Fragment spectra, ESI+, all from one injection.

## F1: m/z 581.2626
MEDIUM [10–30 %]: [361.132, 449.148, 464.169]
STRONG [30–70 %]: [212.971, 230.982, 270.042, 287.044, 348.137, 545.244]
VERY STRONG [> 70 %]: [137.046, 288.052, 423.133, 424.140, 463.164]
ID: Fragments with one fitting formula: 137.046 C5H5N4O+. Ranked ion formulas (unconfirmed): C27H41N4O8S+ (90% of fragment height). Eluted at 4.7 min.

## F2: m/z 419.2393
WEAK [≤ 10 %]: [95.085 [C7H11+], 123.055, 124.039, 177.088 [C9H14NaO2+], 193.047 [C8H10NaO4+], 207.098 [C10H16NaO3+], 249.182 [C14H26NaO2+], 360.222, 373.234 [C21H34NaO4+ (loss of CH2O2)], 383.182, 402.192]
MEDIUM [10–30 %]: [359.218 [C20H32NaO4+ (loss of C2H4O2)], 401.192]
VERY STRONG [> 70 %]: [419.242 [C22H36NaO6+ (precursor)]]
ID: C22H36NaO6+; most likely C22H36O6 as [M+Na]+. No structure assigned. Confidence 0.89. Eluted at 4.7 min.

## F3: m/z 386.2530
MEDIUM [10–30 %]: [81.070 [C6H9+], 95.085 [C7H11+], 109.101 [C8H13+], 119.085 [C9H11+], 131.085 [C10H11+], 255.174 [C18H23O+], 291.195 [C18H27O3+ (loss of C2H9NO3)], 369.203]
STRONG [30–70 %]: [163.036, 245.151, 246.154, 247.166, 273.184 [C18H25O2+]]
VERY STRONG [> 70 %]: [229.156]
ID: C20H36NO6+; most likely C20H32O6 as [M+NH4]+. No structure assigned. Confidence 0.95. Eluted at 4.7 min.

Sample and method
Sample origin: Alternaria
Mass spectrometer: Q Exactive
Study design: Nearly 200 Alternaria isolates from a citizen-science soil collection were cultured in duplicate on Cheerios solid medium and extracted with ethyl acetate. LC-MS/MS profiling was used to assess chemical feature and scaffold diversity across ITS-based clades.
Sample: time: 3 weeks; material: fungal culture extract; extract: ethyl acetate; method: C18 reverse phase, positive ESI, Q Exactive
Data set: Chemical and Genetic Fungal Diversity
Keywords: LCMS, ALTERNARIA
MassIVE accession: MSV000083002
